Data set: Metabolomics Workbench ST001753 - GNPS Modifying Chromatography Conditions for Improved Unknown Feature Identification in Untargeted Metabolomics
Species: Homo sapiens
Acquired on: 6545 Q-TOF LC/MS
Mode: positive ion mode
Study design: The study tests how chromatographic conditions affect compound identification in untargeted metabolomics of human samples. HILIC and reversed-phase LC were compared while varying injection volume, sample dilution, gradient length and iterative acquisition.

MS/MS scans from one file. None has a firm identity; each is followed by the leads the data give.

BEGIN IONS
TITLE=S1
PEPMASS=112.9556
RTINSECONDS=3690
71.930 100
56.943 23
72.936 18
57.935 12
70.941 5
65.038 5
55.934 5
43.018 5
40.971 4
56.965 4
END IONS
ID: Likely inorganic or metal-containing ion. Confidence 0.80.

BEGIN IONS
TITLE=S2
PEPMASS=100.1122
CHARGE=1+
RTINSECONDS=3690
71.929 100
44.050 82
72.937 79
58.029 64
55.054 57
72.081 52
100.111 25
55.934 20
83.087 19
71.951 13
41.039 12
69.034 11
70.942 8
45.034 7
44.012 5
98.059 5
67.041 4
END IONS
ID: C6H14N+; most likely C6H13N as [M+H]+. No structure assigned.

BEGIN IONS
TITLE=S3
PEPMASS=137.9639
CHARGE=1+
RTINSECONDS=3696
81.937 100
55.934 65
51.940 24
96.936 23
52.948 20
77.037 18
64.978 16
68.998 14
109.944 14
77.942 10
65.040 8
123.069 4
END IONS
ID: Likely inorganic or metal-containing ion. Confidence 0.80.

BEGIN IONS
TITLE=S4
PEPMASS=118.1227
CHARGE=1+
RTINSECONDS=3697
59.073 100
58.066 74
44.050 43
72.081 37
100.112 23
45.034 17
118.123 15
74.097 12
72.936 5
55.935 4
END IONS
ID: Likely N,N-Diethylethanolamine, CCN(CC)CCO (C6H15NO, [M+H]+). Confidence 0.80.
Annotated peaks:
- 44.050 = C2H6N+ (C4H10O lost)
- 45.034 = C2H5O+ (C4H11N lost)
- 58.066 = C3H8N+ (C3H8O lost)
- 72.081 = C4H10N+ (C2H6O lost)
- 74.097 = C4H12N+ (C2H4O lost)
- 100.112 = C6H14N+ (H2O lost)
- 118.123 = C6H16NO+ precursor
Ranked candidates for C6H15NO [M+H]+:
- N,N-Diethylethanolamine, CCN(CC)CCO 80%
- not listed 20%

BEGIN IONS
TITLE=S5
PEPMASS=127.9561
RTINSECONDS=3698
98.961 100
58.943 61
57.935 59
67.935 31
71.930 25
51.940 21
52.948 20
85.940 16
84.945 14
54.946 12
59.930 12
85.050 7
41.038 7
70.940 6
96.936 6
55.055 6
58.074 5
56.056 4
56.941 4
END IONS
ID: Likely inorganic or metal-containing ion. Confidence 0.80.

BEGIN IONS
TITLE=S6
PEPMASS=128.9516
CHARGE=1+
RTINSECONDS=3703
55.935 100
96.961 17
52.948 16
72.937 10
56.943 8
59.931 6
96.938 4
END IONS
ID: Likely inorganic or metal-containing ion. Confidence 0.80.

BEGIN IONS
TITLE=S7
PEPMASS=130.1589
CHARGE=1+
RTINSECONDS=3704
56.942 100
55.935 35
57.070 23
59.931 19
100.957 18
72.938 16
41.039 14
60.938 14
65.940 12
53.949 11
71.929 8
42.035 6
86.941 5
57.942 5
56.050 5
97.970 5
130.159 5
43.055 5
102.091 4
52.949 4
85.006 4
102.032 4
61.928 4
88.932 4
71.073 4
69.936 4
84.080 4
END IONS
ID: Ion formula C8H20N+; adduct and structure open. Possibly formed in the source. Some main peaks are unassigned, so the spectrum may be mixed.

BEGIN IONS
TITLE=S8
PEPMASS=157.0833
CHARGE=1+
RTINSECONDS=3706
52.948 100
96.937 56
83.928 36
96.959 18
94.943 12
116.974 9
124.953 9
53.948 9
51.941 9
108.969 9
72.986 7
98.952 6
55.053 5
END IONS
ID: Likely inorganic or metal-containing ion. Confidence 0.80.

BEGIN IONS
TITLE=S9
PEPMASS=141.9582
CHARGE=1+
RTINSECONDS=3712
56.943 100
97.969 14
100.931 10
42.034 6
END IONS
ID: Likely inorganic or metal-containing ion. Confidence 0.80.

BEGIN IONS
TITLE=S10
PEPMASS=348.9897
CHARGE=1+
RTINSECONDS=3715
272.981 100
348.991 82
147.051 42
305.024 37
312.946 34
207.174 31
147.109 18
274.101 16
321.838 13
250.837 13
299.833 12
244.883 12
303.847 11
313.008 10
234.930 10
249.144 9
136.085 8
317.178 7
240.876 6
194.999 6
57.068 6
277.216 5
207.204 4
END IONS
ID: Best ion formula, uncertain: C9H18Cl3NaO4P+. This scan alone may not settle the call. Some main peaks are unassigned, so the spectrum may be mixed.

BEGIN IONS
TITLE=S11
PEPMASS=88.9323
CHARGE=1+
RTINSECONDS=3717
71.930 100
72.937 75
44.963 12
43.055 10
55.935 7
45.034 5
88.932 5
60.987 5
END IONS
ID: Likely inorganic or metal-containing ion. Confidence 0.80.

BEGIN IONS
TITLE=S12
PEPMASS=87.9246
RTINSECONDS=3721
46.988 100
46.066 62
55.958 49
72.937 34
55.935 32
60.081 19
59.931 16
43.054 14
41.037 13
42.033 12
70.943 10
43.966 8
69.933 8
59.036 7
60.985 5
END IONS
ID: No formula scored well. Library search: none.

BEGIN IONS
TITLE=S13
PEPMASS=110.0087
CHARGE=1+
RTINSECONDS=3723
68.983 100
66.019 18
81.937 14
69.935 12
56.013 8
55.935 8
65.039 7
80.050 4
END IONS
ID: Likely inorganic or metal-containing ion. Confidence 0.80.

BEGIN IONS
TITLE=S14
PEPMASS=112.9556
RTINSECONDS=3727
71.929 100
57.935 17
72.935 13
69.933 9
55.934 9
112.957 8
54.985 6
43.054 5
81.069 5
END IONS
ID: Likely inorganic or metal-containing ion. Confidence 0.80.

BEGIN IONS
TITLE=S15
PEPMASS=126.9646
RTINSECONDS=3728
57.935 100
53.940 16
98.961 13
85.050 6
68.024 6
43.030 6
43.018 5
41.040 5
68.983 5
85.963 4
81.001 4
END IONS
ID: Likely inorganic or metal-containing ion. Confidence 0.80.

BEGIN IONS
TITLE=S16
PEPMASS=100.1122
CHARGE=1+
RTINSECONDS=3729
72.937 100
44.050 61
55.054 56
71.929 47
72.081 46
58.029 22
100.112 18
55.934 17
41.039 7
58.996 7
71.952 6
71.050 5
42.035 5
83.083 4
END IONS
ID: C6H14N+; most likely C6H13N as [M+H]+. No structure assigned.

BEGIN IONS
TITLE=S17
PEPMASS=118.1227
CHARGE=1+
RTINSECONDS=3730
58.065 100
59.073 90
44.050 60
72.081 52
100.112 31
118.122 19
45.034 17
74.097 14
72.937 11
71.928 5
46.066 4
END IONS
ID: Likely N,N-Diethylethanolamine, CCN(CC)CCO (C6H15NO, [M+H]+). Confidence 0.80.
Annotated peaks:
- 44.050 = C2H6N+ (C4H10O lost)
- 45.034 = C2H5O+ (C4H11N lost)
- 46.066 = C2H8N+ (C4H8O lost)
- 58.065 = C3H8N+ (C3H8O lost)
- 72.081 = C4H10N+ (C2H6O lost)
- 74.097 = C4H12N+ (C2H4O lost)
- 100.112 = C6H14N+ (H2O lost)
- 118.122 = C6H16NO+ precursor
Ranked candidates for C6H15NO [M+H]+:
- N,N-Diethylethanolamine, CCN(CC)CCO 80%
- not listed 20%

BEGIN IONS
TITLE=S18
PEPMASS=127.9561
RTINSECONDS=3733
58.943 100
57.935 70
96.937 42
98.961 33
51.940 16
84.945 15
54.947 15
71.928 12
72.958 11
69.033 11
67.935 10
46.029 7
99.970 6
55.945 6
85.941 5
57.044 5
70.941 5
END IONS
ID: Likely inorganic or metal-containing ion. Confidence 0.80.

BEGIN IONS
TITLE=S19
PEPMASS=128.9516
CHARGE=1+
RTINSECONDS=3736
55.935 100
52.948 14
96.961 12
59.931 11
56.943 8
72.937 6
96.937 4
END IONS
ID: Likely inorganic or metal-containing ion. Confidence 0.80.
